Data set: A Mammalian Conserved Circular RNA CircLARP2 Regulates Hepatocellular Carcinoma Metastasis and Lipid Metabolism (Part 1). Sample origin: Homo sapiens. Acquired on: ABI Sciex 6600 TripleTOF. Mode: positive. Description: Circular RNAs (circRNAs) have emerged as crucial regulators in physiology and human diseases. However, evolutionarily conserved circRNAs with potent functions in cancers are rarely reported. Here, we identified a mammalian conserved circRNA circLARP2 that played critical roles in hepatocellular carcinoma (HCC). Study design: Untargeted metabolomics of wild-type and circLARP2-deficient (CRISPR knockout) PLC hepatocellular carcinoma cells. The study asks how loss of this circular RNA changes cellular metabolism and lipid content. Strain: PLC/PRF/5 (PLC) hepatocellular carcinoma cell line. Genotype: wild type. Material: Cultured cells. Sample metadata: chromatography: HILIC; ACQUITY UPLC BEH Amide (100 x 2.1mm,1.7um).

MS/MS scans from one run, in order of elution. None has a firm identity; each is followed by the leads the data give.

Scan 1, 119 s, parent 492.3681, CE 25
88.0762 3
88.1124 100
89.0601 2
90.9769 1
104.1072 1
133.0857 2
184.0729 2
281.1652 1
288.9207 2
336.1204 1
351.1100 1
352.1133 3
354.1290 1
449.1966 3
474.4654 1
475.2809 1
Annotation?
Fragments with one fitting formula: 88.1124 C5H14N+. Ranked ion formulas (unconfirmed): C29H50NO5+ (score 0.71, explains 58%). If right, neutral C29H49NO5, [M+H]+.

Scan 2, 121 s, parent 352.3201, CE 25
81.0703 26 [C6H9+]
83.0860 8 [C6H11+]
90.9772 5
95.0859 36 [C7H11+]
97.1015 9 [C7H13+]
109.1013 28 [C8H13+]
121.1015 5 [C9H13+]
123.1169 20 [C9H15+]
127.1115 8 [C8H15O+]
135.1160 5 [C10H15+]
137.1322 10 [C10H17+]
141.1274 5 [C9H17O+]
151.1478 5 [C11H19+]
175.1484 4 [C13H19+]
249.0285 10
299.2711 6
317.2837 22 [C22H37O+ loss of H2O + NH3]
335.2939 100 [C22H39O2+ loss of NH3]
What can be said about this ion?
Ion C22H42NO2+, likely [M+NH4]+ of C22H38O2; structure open. Class: Fatty Acyls. Estimated probability 0.88.

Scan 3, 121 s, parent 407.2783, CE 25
89.0600 2
111.1167 2
113.1325 1
129.1271 1
133.0858 1
149.0230 100 [C8H5O3+]
167.0336 19 [C8H7O4+]
Annotation?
Ion C24H39O5+, likely [M+H]+ of C24H38O5; structure open. Class: Benzene and substituted derivatives. Estimated probability 0.99.
Structure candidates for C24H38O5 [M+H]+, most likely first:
- CCCCC(CC)COC(=O)c1ccccc1C(=O)OCC(CC)CC(O)CC: 0.05
- CCCCCCCCOC(=O)c1ccccc1C(=O)OCCCCCCCCO (in silico): 0.05
- something else: 0.90

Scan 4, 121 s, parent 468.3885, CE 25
85.1016 19 [C6H13+]
89.0600 100
95.0856 6 [C7H11+]
99.1170 5 [C7H15+]
104.1072 7
133.0858 80
133.1010 14 [C10H13+]
134.1046 7
169.1947 5 [C12H25+]
177.1117 32
184.0732 9
195.1215 7
257.2449 12
283.1748 32 [C12H27O7+]
301.1400 8
327.2903 6
427.2456 19
451.3633 39 [C24H51O7+ loss of NH3]
Best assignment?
Ion C24H54NO7+, likely [M+NH4]+ of C24H50O7; structure open. Class: Organooxygen compounds. Estimated probability 0.79.
Structure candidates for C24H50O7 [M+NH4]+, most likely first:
- Hexaethylene glycol monododecyl ether, CCCCCCCCCCCCOCCOCCOCCOCCOCCOCCO: 0.38
- CCCCCCCCCCC(C)OCCOCCOCCOCCOCCOCCO (in silico): 0.05
- something else: 0.57

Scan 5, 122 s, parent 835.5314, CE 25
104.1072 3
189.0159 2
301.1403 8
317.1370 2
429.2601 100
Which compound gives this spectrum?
Best ion formula, uncertain: C48H76NaO10+.

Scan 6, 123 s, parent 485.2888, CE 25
91.0545 5 [C7H7+ benzyl/tropylium]
105.0700 3
133.1009 100 [C10H13+]
146.9815 6
147.0799 2
149.0954 1
171.1016 1
339.2887 3
Best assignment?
[M+H]+ of C29H40O6, probably CCCc1ccc(C2OC(C(O)CO)C3OC(c4ccc(CCC)cc4)OC(CCC)C3O2)cc1. Class: Benzene and substituted derivatives. Estimated probability 0.86.
Structure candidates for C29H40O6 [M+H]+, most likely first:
- CCCc1ccc(C2OC(C(O)CO)C3OC(c4ccc(CCC)cc4)OC(CCC)C3O2)cc1: 0.86
- something else: 0.14

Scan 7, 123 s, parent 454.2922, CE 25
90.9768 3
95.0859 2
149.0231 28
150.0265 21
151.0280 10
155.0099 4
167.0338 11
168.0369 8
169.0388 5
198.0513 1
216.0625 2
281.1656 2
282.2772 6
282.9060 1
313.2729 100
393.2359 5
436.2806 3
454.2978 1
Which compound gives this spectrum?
The ion is C21H45NO7P+. The spectrum may be mixed.

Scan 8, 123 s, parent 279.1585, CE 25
80.9482 4
81.0702 1
95.0857 2
109.1013 1
121.1016 1
149.0230 100 [C8H5O3+]
167.0336 10 [C8H7O4+]
243.2104 1
261.2205 2
Identity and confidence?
[M+H]+ of C16H22O4; a weak lead is Dibutyl phthalate, CCCCOC(=O)c1ccccc1C(=O)OCCCC or something close to it. Class: Benzene and substituted derivatives. Estimated probability 0.51.
Structure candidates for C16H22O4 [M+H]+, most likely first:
- Dibutyl phthalate, CCCCOC(=O)c1ccccc1C(=O)OCCCC: 0.51
- Diisobutyl phthalate, CC(C)COC(=O)c1ccccc1C(=O)OCC(C)C: 0.07
- MEHP, CCCCC(CC)COC(=O)c1ccccc1C(=O)O: 0.05
- something else: 0.37

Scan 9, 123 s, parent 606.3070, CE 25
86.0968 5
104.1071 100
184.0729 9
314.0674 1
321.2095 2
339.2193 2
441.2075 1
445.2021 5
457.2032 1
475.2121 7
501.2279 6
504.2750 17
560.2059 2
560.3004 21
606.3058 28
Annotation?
Fragments with one fitting formula: 104.1071 C5H14NO+, 86.0968 C5H12N+. Possible markers: 104.1071 (choline).

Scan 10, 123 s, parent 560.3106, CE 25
86.0968 14 [C5H12N+]
90.9771 1
104.1071 100 [C5H14NO+]
146.9815 2
162.9552 1
184.0730 23
288.9204 2
430.2631 4
443.2459 2
445.2026 3
457.1976 1
499.1735 8
501.2363 36
502.3200 2
504.2718 1
508.7463 2
514.2160 1
542.3519 2
Best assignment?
Likely the lipid LPC 18:1 (C26H52NO7P, [M+K]+). Estimated probability 0.86.

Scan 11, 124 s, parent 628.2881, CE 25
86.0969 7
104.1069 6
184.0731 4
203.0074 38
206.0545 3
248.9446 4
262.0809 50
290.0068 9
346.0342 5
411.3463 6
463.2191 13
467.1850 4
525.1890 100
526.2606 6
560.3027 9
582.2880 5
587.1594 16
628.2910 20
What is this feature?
Fragments with one fitting formula: 104.1069 C5H14NO+, 86.0969 C5H12N+.

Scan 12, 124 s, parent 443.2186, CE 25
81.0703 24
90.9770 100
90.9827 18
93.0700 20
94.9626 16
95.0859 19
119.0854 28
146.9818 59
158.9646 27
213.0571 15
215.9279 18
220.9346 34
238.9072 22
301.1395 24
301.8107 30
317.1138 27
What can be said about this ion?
The ion is C24H36KO5+. Another ion of the same compound would help confirm this.

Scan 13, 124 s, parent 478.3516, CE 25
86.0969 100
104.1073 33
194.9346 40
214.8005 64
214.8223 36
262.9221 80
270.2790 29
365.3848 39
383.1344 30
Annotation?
Best ion formula, uncertain: C28H48NO5+.

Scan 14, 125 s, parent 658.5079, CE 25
87.0443 7 [C4H7O2+]
89.0600 95 [C4H9O2+]
104.1070 13
131.0703 2
133.0857 100 [C6H13O3+]
175.0962 2
177.1117 35 [C8H17O4+]
184.0729 3
221.1381 6 [C10H21O5+]
239.1489 3
283.1746 3
371.2277 3
415.2544 3
454.8492 3
459.2795 29 [C20H43O11+]
475.3380 3
591.2241 2
658.5060 5 [C33H72NO11+ precursor]
What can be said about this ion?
Ion C33H72NO11+, likely [M+NH4]+ of C33H68O11; structure open. Class: Organooxygen compounds. Estimated probability 0.77.
Structure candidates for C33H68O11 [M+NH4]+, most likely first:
- C13-Alcohol-10-ethoxylate, CCCCCCCCCCCCCOCCOCCOCCOCCOCCOCCOCCOCCOCCOCCO: 0.23
- CCCCCCCCCCCC(C)OCCOCCOCCOCCOCCOCCOCCOCCOCCOCCO: 0.20
- CC(C)CCCCCCCCCCOCCOCCOCCOCCOCCOCCOCCOCCOCCOCCO: 0.05
- something else: 0.52

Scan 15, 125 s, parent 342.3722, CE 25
82.9451 1
85.0286 1
85.1011 1 [C6H13+]
90.9768 1
95.0855 1 [C7H11+]
109.1012 1 [C8H13+]
170.1536 1
170.9575 1
189.0158 1
268.2998 1 [C18H38N+ loss of C4H10O]
283.2625 4
286.3097 11 [C18H40NO+ loss of C4H8]
301.1402 2
342.3723 100 [C22H48NO+ precursor]
Identity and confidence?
Best ion formula, uncertain: C22H48NO+. Estimated probability 0.84.

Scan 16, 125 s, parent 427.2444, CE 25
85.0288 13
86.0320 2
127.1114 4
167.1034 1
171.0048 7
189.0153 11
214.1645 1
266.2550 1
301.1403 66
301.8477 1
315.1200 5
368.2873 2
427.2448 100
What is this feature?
Ion C24H36NaO5+, likely [M+Na]+ of C24H36O5; structure open.

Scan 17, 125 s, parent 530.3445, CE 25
85.0653 5 [C5H9O+]
111.0806 4 [C7H11O+]
120.9663 6
122.0712 100
123.0748 21
127.0754 3
133.1010 80 [C10H13+]
149.0959 18 [C10H13O+]
153.0910 7 [C9H13O2+]
164.0080 8
171.1012 22 [C9H15O3+]
189.1118 24 [C9H17O4+]
337.2014 3
367.2846 5 [C22H39O4+]
408.2922 6
409.2957 22 [C24H41O5+]
485.2906 4
487.2416 6
What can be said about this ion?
Best ion formula, uncertain: C31H48NO6+. A better scan would help confirm this. Estimated probability 0.68.

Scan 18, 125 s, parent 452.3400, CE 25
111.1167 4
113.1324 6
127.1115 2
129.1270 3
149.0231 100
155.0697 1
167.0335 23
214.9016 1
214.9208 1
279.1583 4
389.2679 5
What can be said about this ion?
Fragments with one fitting formula: 149.0231 C8H5O3+, 113.1324 C8H17+. Possible markers: 149.0231 (phthalate). Ranked ion formulas (unconfirmed): C23H50NO5S+ (score 0.17, explains 53%).

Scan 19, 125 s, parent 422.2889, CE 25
90.9770 1
124.9996 1
127.1116 100 [C8H15O+]
149.0231 5 [C8H5O3+]
184.0730 1
213.8174 1
Identity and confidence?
Best ion formula, uncertain: C24H40NO5+. Estimated probability 0.59.

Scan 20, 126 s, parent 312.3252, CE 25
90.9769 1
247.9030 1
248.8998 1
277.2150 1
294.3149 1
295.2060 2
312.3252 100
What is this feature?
Best ion formula, uncertain: C20H42NO+. A better scan would help confirm this.

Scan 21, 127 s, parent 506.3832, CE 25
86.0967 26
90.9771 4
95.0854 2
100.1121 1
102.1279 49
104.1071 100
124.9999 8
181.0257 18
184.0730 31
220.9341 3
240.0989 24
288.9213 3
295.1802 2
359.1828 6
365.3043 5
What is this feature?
Fragments with one fitting formula: 104.1071 C5H14NO+, 102.1279 C6H16N+, 86.0967 C5H12N+. Possible markers: 104.1071 (choline).

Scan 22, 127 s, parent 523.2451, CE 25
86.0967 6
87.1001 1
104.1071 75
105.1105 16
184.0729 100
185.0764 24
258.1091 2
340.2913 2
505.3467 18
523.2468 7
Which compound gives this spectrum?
Fragments with one fitting formula: 104.1071 C5H14NO+, 86.0967 C5H12N+. Possible markers: 104.1071 (choline). The spectrum may be mixed.

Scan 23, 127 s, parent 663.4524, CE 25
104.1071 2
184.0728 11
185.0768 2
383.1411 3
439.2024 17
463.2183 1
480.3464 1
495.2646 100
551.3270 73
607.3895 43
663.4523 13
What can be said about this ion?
The ion is C42H64O4P+.

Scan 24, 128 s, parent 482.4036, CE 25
86.0967 8
89.0600 16
104.1071 100
105.1105 8
124.9998 3
133.0858 16
177.1117 6
181.0255 3
184.0730 12
185.0767 2
240.0993 3
241.1024 3
242.1037 2
283.1744 19 [C12H27O7+]
340.2918 2
341.2963 7
363.7892 2
381.7992 3
Best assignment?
Best ion formula, uncertain: C25H56NO7+. Estimated probability 0.81. The spectrum may be mixed.

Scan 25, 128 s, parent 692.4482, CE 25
86.0968 3
104.1069 1
184.0728 100 [C5H15NO4P+]
268.2990 3
286.3094 6
692.4485 9 [C35H67NO10P+ precursor]
Which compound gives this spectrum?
Best ion formula, uncertain: C35H67NO10P+.
